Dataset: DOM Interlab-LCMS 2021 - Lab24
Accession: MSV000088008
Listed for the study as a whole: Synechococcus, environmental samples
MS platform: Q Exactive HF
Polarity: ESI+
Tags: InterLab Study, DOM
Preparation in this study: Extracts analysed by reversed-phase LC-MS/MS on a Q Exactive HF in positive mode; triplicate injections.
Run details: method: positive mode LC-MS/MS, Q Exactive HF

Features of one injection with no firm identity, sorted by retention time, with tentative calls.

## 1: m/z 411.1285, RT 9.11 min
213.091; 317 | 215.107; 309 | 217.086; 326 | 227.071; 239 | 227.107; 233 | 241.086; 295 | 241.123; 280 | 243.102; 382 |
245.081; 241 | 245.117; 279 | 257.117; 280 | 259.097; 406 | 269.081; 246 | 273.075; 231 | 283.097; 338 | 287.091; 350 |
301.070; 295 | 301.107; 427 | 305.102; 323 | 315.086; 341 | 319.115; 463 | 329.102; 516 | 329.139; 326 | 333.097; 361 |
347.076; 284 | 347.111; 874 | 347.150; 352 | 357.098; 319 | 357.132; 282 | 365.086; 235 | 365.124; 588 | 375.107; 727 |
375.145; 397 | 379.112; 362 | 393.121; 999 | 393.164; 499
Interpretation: C19H23O10+; most likely C19H22O10 as [M+H]+. No structure assigned.
Peaks:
  375.107 C19H19O8+ (2 H2O lost)
  365.124 C18H21O8+ (CH2O2 lost)
  365.086 C17H17O9+ (C2H6O lost)
  357.098 C19H17O7+ (3 H2O lost)
  347.076 C17H15O8+ (C2H8O2 lost)
  333.097 C17H17O7+ (C2H6O3 lost)
  329.102 C18H17O6+ (CH6O4 lost)
  315.086 C17H15O6+ (C2H8O4 lost)
  305.102 C16H17O6+
  301.107 C17H17O5+
  301.070 C16H13O6+
  287.091 C16H15O5+
  283.097 C17H15O4+
  273.075 C15H13O5+
  269.081 C16H13O4+
  259.097 C15H15O4+
  257.117 C16H17O3+
  245.117 C15H17O3+
  245.081 C14H13O4+
  243.102 C15H15O3+
  241.123 C16H17O2+
  241.086 C15H13O3+
  227.107 C15H15O2+
  227.071 C14H11O3+
  217.086 C13H13O3+
  215.107 C14H15O2+
  213.091 C14H13O2+

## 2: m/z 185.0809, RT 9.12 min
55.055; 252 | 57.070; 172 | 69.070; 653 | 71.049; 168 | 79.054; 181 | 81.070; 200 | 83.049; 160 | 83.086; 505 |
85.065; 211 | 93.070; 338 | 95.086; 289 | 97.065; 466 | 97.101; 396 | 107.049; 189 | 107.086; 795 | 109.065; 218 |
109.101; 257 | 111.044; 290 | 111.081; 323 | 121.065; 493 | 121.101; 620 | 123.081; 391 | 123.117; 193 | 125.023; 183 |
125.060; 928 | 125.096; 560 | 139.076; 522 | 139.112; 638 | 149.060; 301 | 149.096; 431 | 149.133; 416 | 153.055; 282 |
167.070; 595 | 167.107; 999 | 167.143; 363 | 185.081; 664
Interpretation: The ion is C9H13O4+.
Peaks:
  185.081 C9H13O4+ precursor
  167.070 C9H11O3+ (H2O lost)
  153.055 C8H9O3+ (CH4O lost)
  149.060 C9H9O2+ (2 H2O lost)
  139.076 C8H11O2+ (CH2O2 lost)
  125.060 C7H9O2+ (C2H4O2 lost)
  125.023 C6H5O3+ (C3H8O lost)
  123.081 C8H11O+ (CH2O3 lost)
  121.065 C8H9O+ (CH2O2 + H2O lost)
  111.081 C7H11O+ (C2H2O3 lost)
  111.044 C6H7O2+ (C3H6O2 lost)
  109.065 C7H9O+ (C2H4O3 lost)
  107.086 C8H11+ (CH2O4 lost)
  107.049 C7H7O+ (C2H6O3 lost)
  97.101 C7H13+ (C2O4 lost)
  97.065 C6H9O+ (C3H4O3 lost)
  95.086 C7H11+ (C2H2O4 lost)
  93.070 C7H9+ (C2H4O4 lost)
  85.065 C5H9O+
  83.086 C6H11+
  83.049 C5H7O+
  81.070 C6H9+
  79.054 C6H7+
  71.049 C4H7O+
  69.070 C5H9+
  57.070 C4H9+
  55.055 C4H7+

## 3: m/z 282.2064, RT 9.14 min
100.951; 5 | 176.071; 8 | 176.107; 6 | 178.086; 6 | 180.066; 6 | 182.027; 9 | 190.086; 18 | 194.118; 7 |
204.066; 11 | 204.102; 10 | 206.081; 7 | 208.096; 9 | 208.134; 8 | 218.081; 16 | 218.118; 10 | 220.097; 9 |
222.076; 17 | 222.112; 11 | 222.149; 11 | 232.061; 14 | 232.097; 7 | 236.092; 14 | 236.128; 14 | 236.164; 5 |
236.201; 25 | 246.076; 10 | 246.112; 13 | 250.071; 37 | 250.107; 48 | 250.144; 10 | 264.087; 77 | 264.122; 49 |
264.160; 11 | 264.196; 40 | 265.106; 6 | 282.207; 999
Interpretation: Ion formula probably C16H28NO3+. The call may need more than this one scan.

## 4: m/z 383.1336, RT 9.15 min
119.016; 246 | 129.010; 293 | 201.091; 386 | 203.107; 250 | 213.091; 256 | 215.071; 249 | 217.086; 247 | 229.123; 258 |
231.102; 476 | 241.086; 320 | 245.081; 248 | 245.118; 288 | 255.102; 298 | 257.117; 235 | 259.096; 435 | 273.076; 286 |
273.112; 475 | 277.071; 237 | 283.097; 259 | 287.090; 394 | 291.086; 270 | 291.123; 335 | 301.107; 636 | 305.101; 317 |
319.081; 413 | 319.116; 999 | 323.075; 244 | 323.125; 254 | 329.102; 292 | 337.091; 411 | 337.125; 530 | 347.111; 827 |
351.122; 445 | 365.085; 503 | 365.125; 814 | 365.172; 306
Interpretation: C18H23O9+; most likely C18H22O9 as [M+H]+. No structure assigned.
Peaks:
  329.102 C18H17O6+ (3 H2O lost)
  319.081 C16H15O7+ (C2H8O2 lost)
  301.107 C17H17O5+ (CH6O4 lost)
  291.123 C16H19O5+ (C2H4O4 lost)
  291.086 C15H15O6+ (C3H8O3 lost)
  283.097 C17H15O4+
  277.071 C14H13O6+
  273.112 C16H17O4+
  273.076 C15H13O5+
  259.096 C15H15O4+
  257.117 C16H17O3+
  255.102 C16H15O3+
  245.118 C15H17O3+
  245.081 C14H13O4+
  241.086 C15H13O3+
  231.102 C14H15O3+
  229.123 C15H17O2+
  217.086 C13H13O3+
  215.071 C13H11O3+
  213.091 C14H13O2+
  203.107 C13H15O2+
  201.091 C13H13O2+

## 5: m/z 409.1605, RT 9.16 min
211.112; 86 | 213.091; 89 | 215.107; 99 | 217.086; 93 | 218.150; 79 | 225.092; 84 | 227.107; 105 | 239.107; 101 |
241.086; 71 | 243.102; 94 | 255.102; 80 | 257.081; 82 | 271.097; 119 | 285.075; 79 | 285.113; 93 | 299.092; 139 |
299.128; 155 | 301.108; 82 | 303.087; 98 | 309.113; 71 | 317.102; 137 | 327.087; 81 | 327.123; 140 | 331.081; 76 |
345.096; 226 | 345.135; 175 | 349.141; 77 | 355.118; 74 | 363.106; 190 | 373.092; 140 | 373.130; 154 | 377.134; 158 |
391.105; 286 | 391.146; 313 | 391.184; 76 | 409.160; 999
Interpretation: Likely metal adduct ion.

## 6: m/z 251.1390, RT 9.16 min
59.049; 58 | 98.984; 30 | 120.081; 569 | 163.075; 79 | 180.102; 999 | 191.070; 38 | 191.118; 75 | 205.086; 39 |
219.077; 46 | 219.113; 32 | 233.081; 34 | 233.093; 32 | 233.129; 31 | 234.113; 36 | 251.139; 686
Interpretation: Tentatively COC(=O)C(Cc1ccccc1)NC(=O)C(C)N or a related isomer (C13H18N2O3, [M+H]+).
Peaks:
  251.139 C13H19N2O3+ precursor
  191.118 C11H15N2O+ (C2H4O2 lost)
  180.102 C10H14NO2+ (C3H5NO lost)
  163.075 C10H11O2+ (C3H8N2O lost)
  120.081 C8H10N+
  59.049 C3H7O+
Chance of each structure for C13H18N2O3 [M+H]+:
  COC(=O)C(Cc1ccccc1)NC(=O)C(C)N: 0.62
  something else: 0.38

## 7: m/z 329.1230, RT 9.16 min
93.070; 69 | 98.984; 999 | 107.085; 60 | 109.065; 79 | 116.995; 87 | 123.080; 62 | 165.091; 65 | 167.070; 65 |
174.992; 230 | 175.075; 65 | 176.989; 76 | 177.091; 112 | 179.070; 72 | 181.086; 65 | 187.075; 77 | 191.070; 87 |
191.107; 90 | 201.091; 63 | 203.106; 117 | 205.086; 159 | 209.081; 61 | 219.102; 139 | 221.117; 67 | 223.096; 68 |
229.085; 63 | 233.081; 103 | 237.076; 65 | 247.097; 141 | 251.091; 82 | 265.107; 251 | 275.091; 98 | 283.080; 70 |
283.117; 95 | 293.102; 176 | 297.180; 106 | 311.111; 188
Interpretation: C15H21O8+; most likely C15H20O8 as [M+H]+. No structure assigned.

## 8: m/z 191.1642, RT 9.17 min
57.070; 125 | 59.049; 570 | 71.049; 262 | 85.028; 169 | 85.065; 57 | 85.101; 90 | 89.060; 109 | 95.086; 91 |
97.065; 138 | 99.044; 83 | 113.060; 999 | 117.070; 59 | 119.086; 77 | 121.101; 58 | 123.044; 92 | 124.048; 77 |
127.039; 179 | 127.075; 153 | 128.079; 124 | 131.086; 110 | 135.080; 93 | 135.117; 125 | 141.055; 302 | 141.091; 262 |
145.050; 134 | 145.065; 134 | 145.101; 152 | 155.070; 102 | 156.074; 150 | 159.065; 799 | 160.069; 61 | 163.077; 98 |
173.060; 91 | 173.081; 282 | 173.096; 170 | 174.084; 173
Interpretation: Small ions: 89.060 C4H9O2+, 85.101 C6H13+, 59.049 C3H7O+, 57.070 C4H9+.

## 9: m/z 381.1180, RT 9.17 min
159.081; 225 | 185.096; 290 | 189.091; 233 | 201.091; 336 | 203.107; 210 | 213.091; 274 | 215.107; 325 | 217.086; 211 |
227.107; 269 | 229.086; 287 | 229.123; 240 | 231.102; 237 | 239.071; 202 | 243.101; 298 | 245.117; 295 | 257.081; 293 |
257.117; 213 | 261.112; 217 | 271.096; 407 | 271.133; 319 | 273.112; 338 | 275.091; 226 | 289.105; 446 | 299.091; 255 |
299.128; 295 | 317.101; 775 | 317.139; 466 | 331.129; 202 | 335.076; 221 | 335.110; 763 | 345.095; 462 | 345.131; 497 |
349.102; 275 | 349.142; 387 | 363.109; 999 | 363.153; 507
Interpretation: C18H21O9+; most likely C18H20O9 as [M+H]+. No structure assigned.
Peaks:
  335.076 C16H15O8+ (C2H6O lost)
  299.091 C17H15O5+ (CH6O4 lost)
  275.091 C15H15O5+
  273.112 C16H17O4+
  271.096 C16H15O4+
  261.112 C15H17O4+
  257.117 C16H17O3+
  257.081 C15H13O4+
  245.117 C15H17O3+
  243.101 C15H15O3+
  239.071 C15H11O3+
  231.102 C14H15O3+
  229.123 C15H17O2+
  229.086 C14H13O3+
  227.107 C15H15O2+
  217.086 C13H13O3+
  215.107 C14H15O2+
  213.091 C14H13O2+
  203.107 C13H15O2+
  201.091 C13H13O2+
  189.091 C12H13O2+
  185.096 C13H13O+
  159.081 C11H11O+

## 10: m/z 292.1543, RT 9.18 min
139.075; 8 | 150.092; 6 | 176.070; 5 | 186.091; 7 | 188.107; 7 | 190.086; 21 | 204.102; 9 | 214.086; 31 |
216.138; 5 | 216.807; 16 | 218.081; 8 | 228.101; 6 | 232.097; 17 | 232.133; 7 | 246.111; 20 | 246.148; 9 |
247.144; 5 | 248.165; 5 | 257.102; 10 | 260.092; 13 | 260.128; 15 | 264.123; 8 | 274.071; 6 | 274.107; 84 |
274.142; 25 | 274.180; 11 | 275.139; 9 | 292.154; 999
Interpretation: The ion is C16H22NO4+.

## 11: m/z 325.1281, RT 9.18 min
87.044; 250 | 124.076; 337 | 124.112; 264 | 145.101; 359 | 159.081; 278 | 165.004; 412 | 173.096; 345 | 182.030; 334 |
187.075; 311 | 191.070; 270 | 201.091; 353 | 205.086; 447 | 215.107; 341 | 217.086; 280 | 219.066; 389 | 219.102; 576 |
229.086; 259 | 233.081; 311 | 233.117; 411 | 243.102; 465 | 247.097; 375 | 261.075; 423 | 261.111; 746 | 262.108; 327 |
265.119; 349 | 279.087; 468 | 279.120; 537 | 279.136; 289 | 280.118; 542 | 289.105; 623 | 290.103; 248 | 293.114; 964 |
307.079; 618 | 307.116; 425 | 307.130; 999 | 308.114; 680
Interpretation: C16H21O7+; most likely C16H20O7 as [M+H]+. No structure assigned.
Peaks:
  279.087 C14H15O6+ (C2H6O lost)
  261.075 C14H13O5+ (C2H8O2 lost)
  247.097 C14H15O4+ (C2H6O3 lost)
  243.102 C15H15O3+ (CH6O4 lost)
  233.117 C14H17O3+ (C2H4O4 lost)
  233.081 C13H13O4+ (C3H8O3 lost)
  229.086 C14H13O3+ (C2H8O4 lost)
  219.102 C13H15O3+
  219.066 C12H11O4+
  217.086 C13H13O3+
  215.107 C14H15O2+
  205.086 C12H13O3+
  201.091 C13H13O2+
  191.070 C11H11O3+
  187.075 C12H11O2+
  173.096 C12H13O+
  165.004 C4H5O7+
  159.081 C11H11O+
  145.101 C11H13+
  87.044 C4H7O2+

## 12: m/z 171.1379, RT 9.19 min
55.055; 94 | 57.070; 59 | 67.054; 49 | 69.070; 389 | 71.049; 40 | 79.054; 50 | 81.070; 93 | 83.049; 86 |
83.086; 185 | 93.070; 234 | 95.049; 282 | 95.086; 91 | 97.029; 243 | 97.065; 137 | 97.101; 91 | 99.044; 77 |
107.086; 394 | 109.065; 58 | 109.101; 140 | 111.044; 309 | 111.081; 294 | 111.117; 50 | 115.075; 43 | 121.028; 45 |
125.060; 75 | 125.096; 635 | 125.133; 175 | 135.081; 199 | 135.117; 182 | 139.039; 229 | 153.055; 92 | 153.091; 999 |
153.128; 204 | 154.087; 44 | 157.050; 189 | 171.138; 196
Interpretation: C10H19O2+; most likely C10H18O2 as [M+H]+. No structure assigned.
Peaks:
  171.138 C10H19O2+ precursor
  153.128 C10H17O+ (H2O lost)
  135.117 C10H15+ (2 H2O lost)
  125.133 C9H17+ (CH2O2 lost)
  125.096 C8H13O+ (C2H6O lost)
  115.075 C6H11O2+ (C4H8 lost)
  111.117 C8H15+ (C2H4O2 lost)
  111.081 C7H11O+ (C3H8O lost)
  109.101 C8H13+ (C2H6O2 lost)
  109.065 C7H9O+ (C3H10O lost)
  107.086 C8H11+ (C2H8O2 lost)
  99.044 C5H7O2+ (C5H12 lost)
  97.101 C7H13+ (C3H6O2 lost)
  97.065 C6H9O+ (C4H10O lost)
  95.086 C7H11+ (C3H8O2 lost)
  93.070 C7H9+ (C3H10O2 lost)
  83.086 C6H11+ (C4H8O2 lost)
  83.049 C5H7O+ (C5H12O lost)
  81.070 C6H9+ (C4H10O2 lost)
  79.054 C6H7+ (C4H12O2 lost)
  69.070 C5H9+
  67.054 C5H7+
  57.070 C4H9+
  55.055 C4H7+

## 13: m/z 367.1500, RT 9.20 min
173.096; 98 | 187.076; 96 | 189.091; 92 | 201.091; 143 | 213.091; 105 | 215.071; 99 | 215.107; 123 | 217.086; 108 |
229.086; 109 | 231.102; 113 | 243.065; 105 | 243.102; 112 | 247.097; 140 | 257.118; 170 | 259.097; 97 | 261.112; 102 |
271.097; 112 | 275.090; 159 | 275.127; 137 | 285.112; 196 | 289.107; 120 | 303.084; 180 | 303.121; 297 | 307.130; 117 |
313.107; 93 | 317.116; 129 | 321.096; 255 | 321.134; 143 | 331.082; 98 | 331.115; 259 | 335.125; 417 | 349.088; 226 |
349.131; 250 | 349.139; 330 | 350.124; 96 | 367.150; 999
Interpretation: Ion formula probably C17H23N2O7+. Another ion of the same compound would help confirm this.
Peaks:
  367.150 C17H23N2O7+ precursor
  350.124 C17H20NO7+ (NH3 lost)
  349.139 C17H21N2O6+ (H2O lost)
  321.096 C16H17O7+ (CH6N2 lost)
  307.130 C15H19N2O5+ (C2H4O2 lost)
  289.107 C16H17O5+ (CH6N2O2 lost)
  271.097 C16H15O4+ (CH8N2O3 lost)
  261.112 C15H17O4+
  259.097 C15H15O4+
  257.118 C16H17O3+
  247.097 C14H15O4+
  243.102 C15H15O3+
  243.065 C14H11O4+
  231.102 C14H15O3+
  229.086 C14H13O3+
  217.086 C13H13O3+
  215.107 C14H15O2+
  215.071 C13H11O3+
  213.091 C14H13O2+
  201.091 C13H13O2+
  189.091 C12H13O2+
  187.076 C12H11O2+
  173.096 C12H13O+

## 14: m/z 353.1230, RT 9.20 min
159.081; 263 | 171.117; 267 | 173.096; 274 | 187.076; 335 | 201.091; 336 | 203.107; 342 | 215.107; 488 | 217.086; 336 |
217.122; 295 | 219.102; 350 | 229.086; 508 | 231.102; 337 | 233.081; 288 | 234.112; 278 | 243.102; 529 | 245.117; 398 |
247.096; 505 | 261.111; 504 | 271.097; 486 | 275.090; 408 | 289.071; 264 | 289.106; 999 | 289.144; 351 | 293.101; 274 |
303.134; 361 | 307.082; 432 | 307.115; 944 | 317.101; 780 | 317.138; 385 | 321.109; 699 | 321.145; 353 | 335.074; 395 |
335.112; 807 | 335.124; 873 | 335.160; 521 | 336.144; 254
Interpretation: C17H21O8+; most likely C17H20O8 as [M+H]+. No structure assigned.

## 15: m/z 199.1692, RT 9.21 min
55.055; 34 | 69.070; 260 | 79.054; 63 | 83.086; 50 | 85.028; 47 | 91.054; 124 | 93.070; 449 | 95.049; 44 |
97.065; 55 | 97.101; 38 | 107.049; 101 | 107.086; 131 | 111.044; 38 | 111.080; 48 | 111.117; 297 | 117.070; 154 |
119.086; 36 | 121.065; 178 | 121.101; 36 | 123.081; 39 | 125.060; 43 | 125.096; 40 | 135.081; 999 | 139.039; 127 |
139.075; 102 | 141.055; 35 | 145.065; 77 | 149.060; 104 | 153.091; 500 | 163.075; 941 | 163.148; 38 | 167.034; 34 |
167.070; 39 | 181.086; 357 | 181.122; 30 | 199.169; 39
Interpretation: C12H23O2+; most likely C12H22O2 as [M+H]+. No structure assigned. Much of the strong signal is not assigned to this ion.

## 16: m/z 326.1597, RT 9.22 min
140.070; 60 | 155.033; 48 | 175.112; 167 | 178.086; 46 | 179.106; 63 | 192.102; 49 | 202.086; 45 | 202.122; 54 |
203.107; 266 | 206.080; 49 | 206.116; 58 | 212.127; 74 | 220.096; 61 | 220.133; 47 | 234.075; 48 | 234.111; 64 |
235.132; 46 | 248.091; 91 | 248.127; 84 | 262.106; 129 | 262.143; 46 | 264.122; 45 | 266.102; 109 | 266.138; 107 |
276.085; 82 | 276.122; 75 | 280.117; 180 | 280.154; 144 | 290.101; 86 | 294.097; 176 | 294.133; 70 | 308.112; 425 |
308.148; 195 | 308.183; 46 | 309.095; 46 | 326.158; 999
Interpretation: The ion is C16H24NO6+. A better scan would help confirm this.
